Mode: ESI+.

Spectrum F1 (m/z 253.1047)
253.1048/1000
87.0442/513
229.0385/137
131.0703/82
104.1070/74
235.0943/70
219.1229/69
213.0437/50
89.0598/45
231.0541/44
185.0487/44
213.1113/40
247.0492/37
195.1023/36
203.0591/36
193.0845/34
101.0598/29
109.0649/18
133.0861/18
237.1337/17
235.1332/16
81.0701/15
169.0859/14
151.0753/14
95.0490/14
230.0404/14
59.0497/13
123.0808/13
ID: Ion C11H18NaO5+, likely [M+Na]+ of C11H18O5; structure open. This scan alone may not settle the call. (p = 0.90). Elutes at 86 s.
Assigned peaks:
  253.1048 precursor
  235.0943 C11H16NaO4+ loss of H2O
  195.1023 C11H15O3+ loss of H3NaO2
  193.0845 C9H14NaO3+ loss of C2H4O2
  131.0703 C6H11O3+
  101.0598 C5H9O2+
  89.0598 C4H9O2+
  87.0442 C4H7O2+

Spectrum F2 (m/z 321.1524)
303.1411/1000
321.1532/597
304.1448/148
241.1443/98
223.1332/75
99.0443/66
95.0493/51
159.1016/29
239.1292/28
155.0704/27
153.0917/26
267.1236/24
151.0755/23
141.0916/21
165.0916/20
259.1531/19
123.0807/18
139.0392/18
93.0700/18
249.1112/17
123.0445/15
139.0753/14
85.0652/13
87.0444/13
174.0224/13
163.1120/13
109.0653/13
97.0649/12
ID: Tentative formulas, best first: C18H25O3S+ 0.19. Precursor loses H2O to 303.1411. Elutes at 86 s.

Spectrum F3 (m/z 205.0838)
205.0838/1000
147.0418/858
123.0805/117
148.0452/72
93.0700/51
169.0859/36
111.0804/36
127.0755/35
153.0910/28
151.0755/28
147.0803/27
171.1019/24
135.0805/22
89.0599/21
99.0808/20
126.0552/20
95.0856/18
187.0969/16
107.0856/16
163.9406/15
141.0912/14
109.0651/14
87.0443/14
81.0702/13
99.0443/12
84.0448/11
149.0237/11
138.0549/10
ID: Ion formula probably C10H14NaO3+. (p = 0.65). Elutes at 86 s.
Candidates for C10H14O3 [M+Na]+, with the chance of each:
  0.05 2,2,6-trimethyl-7,7a-dihydro-3aH-1,3-benzodioxol-4-one, CC1=CC(=O)C2OC(C)(C)OC2C1
  0.04 2,2-dimethyl-4,4a,8,8a-tetrahydro-1,3-benzodioxin-5-one, CC1(C)OCC2C(=O)C=CCC2O1
  0.03 2,2,3a-trimethyl-4,7a-dihydro-1,3-benzodioxol-5-one, CC1(C)OC2C=CC(=O)CC2(C)O1
  0.88 none of these
Assigned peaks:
  205.0838 precursor
  169.0859 C9H13O3+ loss of CHNa
  147.0418 C7H8NaO2+ loss of C3H6O
  127.0755 C7H11O2+ loss of C3H3NaO
  123.0805 C8H11O+ loss of C2H3NaO2
  111.0804 C7H11O+ loss of C3H3NaO2
  93.0700 C7H9+

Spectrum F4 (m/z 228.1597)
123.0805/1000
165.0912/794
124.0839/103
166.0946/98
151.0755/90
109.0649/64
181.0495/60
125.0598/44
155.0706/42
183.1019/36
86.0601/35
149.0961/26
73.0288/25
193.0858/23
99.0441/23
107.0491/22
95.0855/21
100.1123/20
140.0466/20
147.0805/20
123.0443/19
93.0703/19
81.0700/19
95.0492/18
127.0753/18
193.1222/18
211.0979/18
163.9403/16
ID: Ion C12H22NO3+, likely [M+NH4]+ of C12H18O3; structure open. (p = 0.77). Elutes at 86 s.
Candidates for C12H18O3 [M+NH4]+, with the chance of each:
  0.10 Jasmonic acid, CCC=CCC1C(=O)CCC1CC(=O)O
  0.90 none of these
Assigned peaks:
  165.0912 C10H13O2+ loss of C2H9NO
  155.0706 C8H11O3+ loss of C4H11N
  151.0755 C9H11O2+ loss of C3H11NO
  125.0598 C7H9O2+
  123.0805 C8H11O+
  109.0649 C7H9O+

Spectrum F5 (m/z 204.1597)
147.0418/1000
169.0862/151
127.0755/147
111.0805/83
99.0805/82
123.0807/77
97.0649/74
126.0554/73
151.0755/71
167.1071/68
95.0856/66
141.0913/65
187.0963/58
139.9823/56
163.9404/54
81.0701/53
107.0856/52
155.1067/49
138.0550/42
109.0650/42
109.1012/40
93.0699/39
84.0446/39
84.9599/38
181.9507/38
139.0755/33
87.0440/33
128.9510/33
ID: Ion C10H22NO3+, likely [M+NH4]+ of C10H18O3; structure open. Much of the strong signal is not assigned to this ion. Elutes at 87 s.

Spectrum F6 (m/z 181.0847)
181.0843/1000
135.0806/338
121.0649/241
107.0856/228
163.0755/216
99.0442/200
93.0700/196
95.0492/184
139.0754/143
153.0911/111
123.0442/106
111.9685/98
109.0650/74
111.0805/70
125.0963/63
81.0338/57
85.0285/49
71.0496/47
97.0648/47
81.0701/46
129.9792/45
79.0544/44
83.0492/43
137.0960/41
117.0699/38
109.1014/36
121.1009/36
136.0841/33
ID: Tentative formulas, best first: C10H13O3+ 0.87. The first would be C10H12O3 as [M+H]+. Assuming C10H13O3+: fragment formulas: 163.0755 C10H11O2+, 153.0911 C9H13O2+, 139.0754 C8H11O2+, 137.0960 C9H13O+, 135.0806 C9H11O+, 125.0963 C8H13O+, 123.0442 C7H7O2+, 121.0649 C8H9O+, 117.0699 C9H9+, 111.0805 C7H11O+, 109.1014 C8H13+, 109.0650 C7H9O+, 107.0856 C8H11+, 99.0442 C5H7O2+, 97.0648 C6H9O+, 95.0492 C6H7O+, 93.0700 C7H9+, 85.0285 C4H5O2+, 83.0492 C5H7O+, 81.0701 C6H9+, 81.0338 C5H5O+, 79.0544 C6H7+, 71.0496 C4H7O+. Precursor loses H2O to 163.0755, CH2O2 to 135.0806, C2H4O2 to 121.0649, C2H2O3 to 107.0856. Elutes at 87 s.

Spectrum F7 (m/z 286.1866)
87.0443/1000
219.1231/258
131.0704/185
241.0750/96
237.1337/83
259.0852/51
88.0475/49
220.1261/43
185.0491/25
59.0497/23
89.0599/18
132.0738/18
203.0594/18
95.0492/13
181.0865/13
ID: Ion C11H28NO7+, likely [M+NH4]+ of C11H24O7; structure open. (p = 0.70). Elutes at 88 s.
Candidates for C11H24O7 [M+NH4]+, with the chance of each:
  0.15 COC(O)COCCOCCOCCOCCO
  0.85 none of these
Assigned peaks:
  237.1337 C10H21O6+ loss of CH7NO
  219.1231 C10H19O5+ loss of CH9NO2
  131.0704 C6H11O3+
  87.0443 C4H7O2+

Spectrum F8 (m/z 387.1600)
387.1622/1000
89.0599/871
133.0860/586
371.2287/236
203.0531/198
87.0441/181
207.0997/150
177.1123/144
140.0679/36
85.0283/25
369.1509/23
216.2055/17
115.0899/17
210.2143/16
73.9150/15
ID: Ion C16H28NaO9+, likely [M+Na]+ of C16H28O9; structure open. This scan alone may not settle the call. (p = 0.74). Elutes at 88 s.
Assigned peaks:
  387.1622 precursor
  207.0997 C10H16NaO3+
  203.0531 C6H12NaO6+
  177.1123 C8H17O4+
  133.0860 C6H13O3+
  89.0599 C4H9O2+
  87.0441 C4H7O2+

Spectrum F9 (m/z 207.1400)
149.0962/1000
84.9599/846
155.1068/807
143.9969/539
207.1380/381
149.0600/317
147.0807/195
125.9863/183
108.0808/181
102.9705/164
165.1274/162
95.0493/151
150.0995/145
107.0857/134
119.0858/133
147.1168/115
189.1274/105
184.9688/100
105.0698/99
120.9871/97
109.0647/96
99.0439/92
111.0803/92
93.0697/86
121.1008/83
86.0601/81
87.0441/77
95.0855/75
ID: Low-mass fragments fit 119.0858 C9H11+, 107.0857 C8H11+, 87.0441 C4H7O2+. Elutes at 89 s.

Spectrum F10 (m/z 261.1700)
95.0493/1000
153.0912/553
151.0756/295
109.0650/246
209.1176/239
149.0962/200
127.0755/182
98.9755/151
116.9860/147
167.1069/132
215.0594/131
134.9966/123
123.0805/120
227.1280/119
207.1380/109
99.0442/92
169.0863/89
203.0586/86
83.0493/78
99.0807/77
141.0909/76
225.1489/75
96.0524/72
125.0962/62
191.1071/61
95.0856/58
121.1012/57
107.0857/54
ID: Ion formula probably C13H25O5+. (p = 0.61). Elutes at 89 s.
Assigned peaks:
  227.1280 C12H19O4+ loss of CH6O
  225.1489 C13H21O3+ loss of 2 H2O
  209.1176 C12H17O3+ loss of CH8O2
  207.1380 C13H19O2+ loss of 3 H2O
  191.1071 C12H15O2+ loss of CH10O3
  167.1069 C10H15O2+ loss of C3H10O3
  149.0962 C10H13O+
  141.0909 C8H13O2+
  127.0755 C7H11O2+
  125.0962 C8H13O+
  123.0805 C8H11O+
  121.1012 C9H13+
  109.0650 C7H9O+
  107.0857 C8H11+
  99.0807 C6H11O+
  99.0442 C5H7O2+
  95.0856 C7H11+
  95.0493 C6H7O+
  83.0493 C5H7O+

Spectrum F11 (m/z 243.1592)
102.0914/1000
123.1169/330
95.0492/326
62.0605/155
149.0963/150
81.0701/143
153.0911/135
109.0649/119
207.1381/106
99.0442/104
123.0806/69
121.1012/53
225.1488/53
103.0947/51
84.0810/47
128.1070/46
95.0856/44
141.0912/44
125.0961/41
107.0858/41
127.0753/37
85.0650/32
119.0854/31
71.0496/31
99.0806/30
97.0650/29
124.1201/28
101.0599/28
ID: Ion C13H23O4+, likely [M+H]+ of C13H22O4; structure open. This scan alone may not settle the call. (p = 0.81). Elutes at 90 s.
Assigned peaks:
  225.1488 C13H21O3+ loss of H2O
  207.1381 C13H19O2+ loss of 2 H2O
  153.0911 C9H13O2+ loss of C4H10O2
  149.0963 C10H13O+ loss of C3H10O3
  141.0912 C8H13O2+
  125.0961 C8H13O+
  123.1169 C9H15+
  123.0806 C8H11O+
  121.1012 C9H13+
  109.0649 C7H9O+
  107.0858 C8H11+
  99.0442 C5H7O2+
  95.0856 C7H11+
  95.0492 C6H7O+
  81.0701 C6H9+

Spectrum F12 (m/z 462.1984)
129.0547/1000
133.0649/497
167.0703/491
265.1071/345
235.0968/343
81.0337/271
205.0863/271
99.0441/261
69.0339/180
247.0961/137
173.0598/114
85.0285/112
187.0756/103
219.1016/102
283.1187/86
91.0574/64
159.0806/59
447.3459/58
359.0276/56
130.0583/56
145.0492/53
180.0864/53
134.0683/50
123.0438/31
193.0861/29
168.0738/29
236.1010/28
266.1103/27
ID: Ion C20H32NO11+, likely [M+NH4]+ of C20H28O11; structure open. (p = 0.81). Elutes at 91 s.
Assigned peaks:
  283.1187 C14H19O6+
  265.1071 C14H17O5+
  247.0961 C14H15O4+
  235.0968 C13H15O4+
  219.1016 C13H15O3+
  205.0863 C12H13O3+
  187.0756 C12H11O2+
  180.0864 C6H14NO5+
  173.0598 C11H9O2+
  167.0703 C9H11O3+
  159.0806 C11H11O+
  145.0492 C6H9O4+
  133.0649 C9H9O+
  129.0547 C6H9O3+
  99.0441 C5H7O2+
  85.0285 C4H5O2+
  81.0337 C5H5O+
  69.0339 C4H5O+

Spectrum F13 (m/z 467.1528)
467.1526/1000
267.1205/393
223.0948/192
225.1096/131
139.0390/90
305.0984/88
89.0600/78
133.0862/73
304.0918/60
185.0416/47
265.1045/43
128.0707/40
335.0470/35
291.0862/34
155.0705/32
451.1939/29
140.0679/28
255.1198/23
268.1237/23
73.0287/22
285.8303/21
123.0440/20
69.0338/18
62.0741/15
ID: Ion formula probably C20H28NaO11+. This scan alone may not settle the call. (p = 0.74). Elutes at 91 s.
Assigned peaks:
  467.1526 precursor
  305.0984 C14H18NaO6+
  304.0918 C14H17NaO6+•
  291.0862 C15H15O6+
  267.1205 C12H20NaO5+
  265.1045 C12H18NaO5+
  255.1198 C11H20NaO5+
  225.1096 C10H18NaO4+
  223.0948 C10H16NaO4+
  185.0416 C6H10NaO5+
  155.0705 C8H11O3+
  139.0390 C7H7O3+
  133.0862 C6H13O3+
  123.0440 C7H7O2+
  89.0600 C4H9O2+
  73.0287 C3H5O2+
  69.0338 C4H5O+

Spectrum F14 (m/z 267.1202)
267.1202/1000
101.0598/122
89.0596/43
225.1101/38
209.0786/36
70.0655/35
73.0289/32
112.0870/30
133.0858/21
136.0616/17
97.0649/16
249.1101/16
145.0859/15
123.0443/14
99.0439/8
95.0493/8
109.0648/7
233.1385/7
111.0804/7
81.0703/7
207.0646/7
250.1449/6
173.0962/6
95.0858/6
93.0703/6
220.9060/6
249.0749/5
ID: Precursor loses H2O to 249.1101, C2H2O to 225.1101. Low-mass fragments fit 95.0858 C7H11+, 89.0596 C4H9O2+, 81.0703 C6H9+, 73.0289 C3H5O2+, 70.0655 C4H8N+. Possible markers: 89.0596 (polyethylene glycol unit), 70.0655 (proline immonium). Elutes at 91 s.

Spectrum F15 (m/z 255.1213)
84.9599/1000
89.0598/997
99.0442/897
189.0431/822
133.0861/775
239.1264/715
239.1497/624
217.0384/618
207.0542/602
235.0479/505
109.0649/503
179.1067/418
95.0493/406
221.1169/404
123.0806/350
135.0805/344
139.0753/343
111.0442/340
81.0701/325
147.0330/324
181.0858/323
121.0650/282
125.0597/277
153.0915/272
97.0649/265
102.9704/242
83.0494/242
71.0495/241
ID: Ion C11H20NaO5+, likely [M+Na]+ of C11H20O5; structure open. This scan alone may not settle the call. (p = 0.75). Elutes at 92 s.
Assigned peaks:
  181.0858 C10H13O3+ loss of CH7NaO2
  179.1067 C11H15O2+ loss of H5NaO3
  153.0915 C9H13O2+
  139.0753 C8H11O2+
  135.0805 C9H11O+
  133.0861 C6H13O3+
  125.0597 C7H9O2+
  123.0806 C8H11O+
  121.0650 C8H9O+
  111.0442 C6H7O2+
  109.0649 C7H9O+
  99.0442 C5H7O2+
  97.0649 C6H9O+
  95.0493 C6H7O+
  89.0598 C4H9O2+
  83.0494 C5H7O+
  81.0701 C6H9+
  71.0495 C4H7O+

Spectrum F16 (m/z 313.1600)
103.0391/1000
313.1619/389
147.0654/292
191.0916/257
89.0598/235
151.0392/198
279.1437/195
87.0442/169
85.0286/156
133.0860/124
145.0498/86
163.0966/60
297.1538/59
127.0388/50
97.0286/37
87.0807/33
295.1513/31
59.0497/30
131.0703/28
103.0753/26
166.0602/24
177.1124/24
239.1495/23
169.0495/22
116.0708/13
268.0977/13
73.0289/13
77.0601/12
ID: Low-mass fragments fit 103.0391 C4H7O3+, 89.0598 C4H9O2+, 87.0442 C4H7O2+, 85.0286 C4H5O2+. Possible markers: 89.0598 (polyethylene glycol unit). Elutes at 92 s.

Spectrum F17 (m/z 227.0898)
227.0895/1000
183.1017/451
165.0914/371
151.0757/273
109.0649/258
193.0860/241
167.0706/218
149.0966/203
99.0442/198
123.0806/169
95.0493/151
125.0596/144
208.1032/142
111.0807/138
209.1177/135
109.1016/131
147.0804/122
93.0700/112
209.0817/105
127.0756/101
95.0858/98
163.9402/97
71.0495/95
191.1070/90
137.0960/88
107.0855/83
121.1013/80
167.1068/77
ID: Tentative formulas, best first: C11H15O5+ 0.78. The first would be C11H14O5 as [M+H]+. Assuming C11H15O5+: fragments: 209.0817 C11H13O4+, 183.1017 C10H15O3+, 167.0706 C9H11O3+, 165.0914 C10H13O2+, 151.0757 C9H11O2+, 149.0966 C10H13O+, 147.0804 C10H11O+, 137.0960 C9H13O+, 127.0756 C7H11O2+, 125.0596 C7H9O2+, 123.0806 C8H11O+, 121.1013 C9H13+, 111.0807 C7H11O+, 109.1016 C8H13+, 109.0649 C7H9O+, 107.0855 C8H11+, 99.0442 C5H7O2+, 95.0858 C7H11+, 95.0493 C6H7O+, 93.0700 C7H9+, 71.0495 C4H7O+. Elutes at 92 s.

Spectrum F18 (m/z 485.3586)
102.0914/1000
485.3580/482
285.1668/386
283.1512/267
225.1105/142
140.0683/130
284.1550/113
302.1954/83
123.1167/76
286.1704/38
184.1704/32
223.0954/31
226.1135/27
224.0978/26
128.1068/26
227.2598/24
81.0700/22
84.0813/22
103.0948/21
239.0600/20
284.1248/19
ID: Ion formula probably C26H49N2O6+. This scan alone may not settle the call. Elutes at 94 s.

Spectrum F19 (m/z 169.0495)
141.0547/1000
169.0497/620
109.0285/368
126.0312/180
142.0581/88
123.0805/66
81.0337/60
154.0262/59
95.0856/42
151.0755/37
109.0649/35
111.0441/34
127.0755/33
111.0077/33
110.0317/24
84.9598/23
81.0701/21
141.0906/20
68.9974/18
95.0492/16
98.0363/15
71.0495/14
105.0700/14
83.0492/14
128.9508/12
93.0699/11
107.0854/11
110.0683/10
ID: Ion C8H9O4+, likely [M+H]+ of C8H8O4; structure open. (p = 0.82). Elutes at 94 s.
Candidates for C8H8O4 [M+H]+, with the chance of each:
  0.30 2,6-Dimethoxyquinone, COC1=CC(=O)C=C(OC)C1=O
  0.17 2,5-Dimethoxy-1,4-benzoquinone, COC1=CC(=O)C(OC)=CC1=O
  0.09 4,5-dimethoxycyclohexa-3,5-diene-1,2-dione, COC1=CC(=O)C(=O)C=C1OC
  0.05 3,5-dimethoxycyclohexa-3,5-diene-1,2-dione, COC1=CC(=O)C(=O)C(OC)=C1
  0.39 none of these
Assigned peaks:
  169.0497 precursor
  141.0547 C7H9O3+ loss of CO
  126.0312 C6H6O3+•
  109.0285 C6H5O2+ loss of C2H4O2
  81.0337 C5H5O+ loss of C3H4O3

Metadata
Instrument: Q Exactive
Study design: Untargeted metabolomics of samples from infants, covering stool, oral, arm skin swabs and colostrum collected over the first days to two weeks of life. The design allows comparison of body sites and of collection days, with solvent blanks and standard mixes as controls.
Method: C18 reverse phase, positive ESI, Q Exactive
Extract: ethanol-water (9:1)
Run type: medium control
Tags: SEED, untargeted metabolomics, fecal
